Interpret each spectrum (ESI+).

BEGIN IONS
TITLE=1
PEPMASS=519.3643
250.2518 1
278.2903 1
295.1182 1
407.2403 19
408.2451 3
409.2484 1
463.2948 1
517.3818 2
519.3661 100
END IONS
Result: Likely formula C29H52O6 ([M+Na]+, ion C29H52NaO6+). (p = 0.82). Eluted at 6.4 min.
Peaks:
  295.1182: C13H20NaO6+
  407.2403: C21H36NaO6+
  519.3661: C29H52NaO6+ precursor

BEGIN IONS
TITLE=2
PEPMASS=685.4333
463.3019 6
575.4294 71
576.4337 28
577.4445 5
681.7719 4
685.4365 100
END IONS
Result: Ranked ion formulas (unconfirmed): C40H61O9+ (score 0.09, explains 90%). Eluted at 7.1 min.

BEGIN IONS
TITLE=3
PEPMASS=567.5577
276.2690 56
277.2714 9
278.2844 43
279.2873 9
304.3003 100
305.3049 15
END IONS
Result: Ranked ion formulas (unconfirmed): C39H71N2+ (score 0.15, explains 83%). Eluted at 7.9 min.

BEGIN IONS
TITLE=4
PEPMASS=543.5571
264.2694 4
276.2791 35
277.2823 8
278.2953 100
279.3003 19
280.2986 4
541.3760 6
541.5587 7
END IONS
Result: Ranked ion formulas (unconfirmed): C38H71O+ (score 0.15, explains 50%). Eluted at 9.0 min.

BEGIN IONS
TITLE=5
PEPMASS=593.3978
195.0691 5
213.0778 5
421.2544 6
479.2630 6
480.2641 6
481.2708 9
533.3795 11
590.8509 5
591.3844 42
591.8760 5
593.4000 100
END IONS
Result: Ion formula probably C32H58NaO8+. A better scan would help confirm this. Eluted at 6.2 min.

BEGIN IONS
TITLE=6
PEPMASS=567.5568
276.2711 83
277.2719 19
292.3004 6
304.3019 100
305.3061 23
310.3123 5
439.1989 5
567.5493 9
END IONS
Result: Ranked ion formulas (unconfirmed): C39H71N2+ (score 0.16, explains 75%). Eluted at 6.5 min.

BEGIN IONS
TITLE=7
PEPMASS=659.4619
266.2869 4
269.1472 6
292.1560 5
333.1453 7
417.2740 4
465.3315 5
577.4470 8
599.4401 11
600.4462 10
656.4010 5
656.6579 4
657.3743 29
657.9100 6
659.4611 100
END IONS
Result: Likely formula C36H64N2O7 ([M+Na]+, ion C36H64N2NaO7+). A better scan would help confirm this. (p = 0.81). Eluted at 5.8 min.
Peaks:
  266.2869: C18H36N+
  292.1560: C16H22NO4+
  599.4401: C34H60N2NaO5+ (C2H4O2 lost)
  659.4611: C36H64N2NaO7+ precursor

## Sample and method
Sample origin: Pseudomonas fluorescens
MS platform: micrOTOF-Q II
Material: bacterial culture extract
Method: micrOTOF-Q II
Project: 370 UK Pseudomonas
